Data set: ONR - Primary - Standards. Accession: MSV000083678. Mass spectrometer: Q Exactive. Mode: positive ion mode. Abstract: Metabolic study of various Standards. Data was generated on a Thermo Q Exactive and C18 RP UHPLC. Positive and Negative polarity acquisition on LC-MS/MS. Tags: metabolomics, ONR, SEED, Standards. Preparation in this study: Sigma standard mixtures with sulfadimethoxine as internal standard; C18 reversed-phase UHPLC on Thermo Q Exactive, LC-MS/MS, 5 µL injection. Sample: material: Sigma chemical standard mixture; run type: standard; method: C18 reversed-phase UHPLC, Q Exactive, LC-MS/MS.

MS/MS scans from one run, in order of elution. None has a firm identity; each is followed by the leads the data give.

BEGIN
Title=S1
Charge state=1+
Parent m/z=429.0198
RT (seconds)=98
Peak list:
    137.046 <100> [C5H5N4O+]
    136.062 <36>
    97.028 <25> [C5H5O2+]
    152.057 <21>
    81.033 <3>
END
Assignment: Tentatively Inosine 5'-diphosphate, O=c1[nH]cnc2c1ncn2C1OC(COP(=O)(O)OP(=O)(O)O)C(O)C1O or a related isomer (C10H14N4O11P2, [M+H]+). Likely class: Purine nucleotides.
Structure candidates for C10H14N4O11P2 [M+H]+, most likely first: Inosine 5'-diphosphate, O=c1[nH]cnc2c1ncn2C1OC(COP(=O)(O)OP(=O)(O)O)C(O)C1O (0.43) | none of these (0.57)

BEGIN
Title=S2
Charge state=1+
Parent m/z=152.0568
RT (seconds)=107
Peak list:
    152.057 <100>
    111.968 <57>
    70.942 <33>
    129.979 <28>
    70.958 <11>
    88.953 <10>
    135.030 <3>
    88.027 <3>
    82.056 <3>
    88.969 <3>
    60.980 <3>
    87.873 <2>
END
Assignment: Likely inorganic or metal-containing ion.

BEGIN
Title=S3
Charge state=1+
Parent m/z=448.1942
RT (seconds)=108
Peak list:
    259.119 <100> [C13H15N4O2+]
    448.195 <86> [C19H26N7O6+ precursor]
    302.126 <36> [C14H16N5O3+]
    405.397 <6>
    374.371 <6>
    132.045 <6> [C8H6NO+]
    115.004 <5>
END
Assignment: [M+H]+ of C19H25N7O6; best candidate, uncertain: NC1=NC2NCC(CNc3ccc(C(=O)NC(CCC(=O)O)C(=O)O)cc3)NC2C(=O)N1. Likely class: Carboxylic acids and derivatives.
Structure candidates for C19H25N7O6 [M+H]+, most likely first: NC1=NC2NCC(CNc3ccc(C(=O)NC(CCC(=O)O)C(=O)O)cc3)NC2C(=O)N1 (0.56) | none of these (0.44)

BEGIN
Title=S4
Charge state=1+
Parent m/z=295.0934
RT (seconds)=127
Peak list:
    176.057 <100> [C7H6N5O+]
    295.094 <84> [C14H11N6O2+ precursor]
    120.044 <69> [C7H6NO+]
    108.056 <10> [C5H6N3+]
END
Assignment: Composition C14H11N6O2+; not identified further. Likely class: Pteridines and derivatives.
Structure candidates for C14H12N6O3 [M+H-H2O]+, most likely first: Pteroic acid, Nc1nc(O)c2nc(CNc3ccc(C(=O)O)cc3)cnc2n1 (0.30) | none of these (0.70)

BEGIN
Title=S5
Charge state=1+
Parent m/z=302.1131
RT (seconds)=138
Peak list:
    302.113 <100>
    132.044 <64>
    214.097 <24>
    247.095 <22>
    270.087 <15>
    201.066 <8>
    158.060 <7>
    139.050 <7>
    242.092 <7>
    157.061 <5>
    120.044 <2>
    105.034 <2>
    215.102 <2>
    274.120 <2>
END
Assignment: Losses from the precursor: CH4O to 270.087, C2H4O2 to 242.092. Tentative formulas, best first: C15H16N3O4+, score 0.53; C11H22NNaO5P+, score 0.09. If right, neutral C15H15N3O4, [M+H]+. Under C15H16N3O4+: main product ions: 270.087 C14H12N3O3+, 242.092 C13H12N3O2+, 214.097 C12H12N3O+, 201.066 C11H9N2O2+, 158.060 C10H8NO+, 157.061 C6H9N2O3+, 139.050 C6H7N2O2+, 132.044 C8H6NO+.

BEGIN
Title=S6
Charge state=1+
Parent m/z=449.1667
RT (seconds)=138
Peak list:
    302.113 <100> [C15H16N3O4+]
    139.050 <24> [C6H7N2O2+]
    132.044 <12> [C8H6NO+]
    274.119 <9> [C14H16N3O3+]
    157.061 <9> [C6H9N2O3+]
    303.115 <8>
    171.076 <8> [C7H11N2O3+]
    214.098 <5> [C12H12N3O+]
    270.088 <5> [C14H12N3O3+]
    247.095 <4>
    421.171 <4>
    141.066 <4>
END
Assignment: C20H25N4O8+; most likely C20H24N4O8 as [M+H]+. No structure assigned.

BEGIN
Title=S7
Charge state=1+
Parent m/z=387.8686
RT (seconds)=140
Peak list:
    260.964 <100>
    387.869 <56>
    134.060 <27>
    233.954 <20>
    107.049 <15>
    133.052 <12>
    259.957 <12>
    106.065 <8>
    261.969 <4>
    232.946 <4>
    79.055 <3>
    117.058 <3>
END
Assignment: Unassigned.

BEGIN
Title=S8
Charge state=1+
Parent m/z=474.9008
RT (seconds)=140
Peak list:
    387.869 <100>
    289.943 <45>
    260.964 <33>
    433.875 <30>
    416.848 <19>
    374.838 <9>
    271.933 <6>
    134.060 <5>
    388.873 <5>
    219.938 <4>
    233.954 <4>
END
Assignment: Likely inorganic or metal-containing ion.

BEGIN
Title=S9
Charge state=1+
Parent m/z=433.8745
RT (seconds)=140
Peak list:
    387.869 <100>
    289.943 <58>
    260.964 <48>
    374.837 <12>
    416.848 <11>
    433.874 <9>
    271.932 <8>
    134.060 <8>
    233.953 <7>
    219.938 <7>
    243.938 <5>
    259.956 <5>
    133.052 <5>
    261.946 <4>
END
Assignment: Likely inorganic or metal-containing ion.

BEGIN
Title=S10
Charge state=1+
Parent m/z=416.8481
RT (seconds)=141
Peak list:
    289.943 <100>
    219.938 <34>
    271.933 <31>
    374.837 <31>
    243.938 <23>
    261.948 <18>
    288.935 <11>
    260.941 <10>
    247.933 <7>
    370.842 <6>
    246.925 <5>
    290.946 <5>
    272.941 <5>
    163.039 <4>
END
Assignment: Likely inorganic or metal-containing ion.

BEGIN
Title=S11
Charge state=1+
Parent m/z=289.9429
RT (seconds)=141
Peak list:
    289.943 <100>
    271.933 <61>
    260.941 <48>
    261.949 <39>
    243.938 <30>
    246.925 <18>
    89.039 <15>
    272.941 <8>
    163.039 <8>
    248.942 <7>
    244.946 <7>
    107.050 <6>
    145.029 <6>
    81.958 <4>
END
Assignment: Likely inorganic or metal-containing ion.

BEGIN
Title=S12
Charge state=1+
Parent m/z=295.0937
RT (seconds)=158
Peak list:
    176.057 <100> [C7H6N5O+]
    295.093 <86> [C14H11N6O2+ precursor]
    120.044 <77> [C7H6NO+]
    108.056 <9> [C5H6N3+]
    229.752 <7>
    166.014 <7>
END
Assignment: Composition C14H11N6O2+; not identified further. Likely class: Pteridines and derivatives.
Structure candidates for C14H12N6O3 [M+H-H2O]+, most likely first: Pteroic acid, Nc1nc(O)c2nc(CNc3ccc(C(=O)O)cc3)cnc2n1 (0.30) | none of these (0.70)

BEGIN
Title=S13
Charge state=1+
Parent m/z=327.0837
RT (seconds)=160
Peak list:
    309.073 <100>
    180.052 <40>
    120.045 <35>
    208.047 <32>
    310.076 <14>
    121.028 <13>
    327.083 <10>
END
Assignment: Losses from the precursor: H2O to 309.073.

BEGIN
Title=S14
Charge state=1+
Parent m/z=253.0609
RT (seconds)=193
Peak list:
    253.061 <100> [C14H9N2O3+ precursor]
    136.016 <27> [C7H4O3+•]
    149.035 <19> [C7H5N2O2+]
    83.981 <4>
    69.964 <3>
END
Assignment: Tentative composition C14H9N2O3+.

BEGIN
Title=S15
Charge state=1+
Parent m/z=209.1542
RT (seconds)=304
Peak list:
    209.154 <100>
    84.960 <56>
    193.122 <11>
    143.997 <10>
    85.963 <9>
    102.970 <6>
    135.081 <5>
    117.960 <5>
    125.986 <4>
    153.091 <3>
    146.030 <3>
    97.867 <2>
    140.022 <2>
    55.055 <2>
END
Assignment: Likely inorganic or metal-containing ion. A better scan would help confirm this.
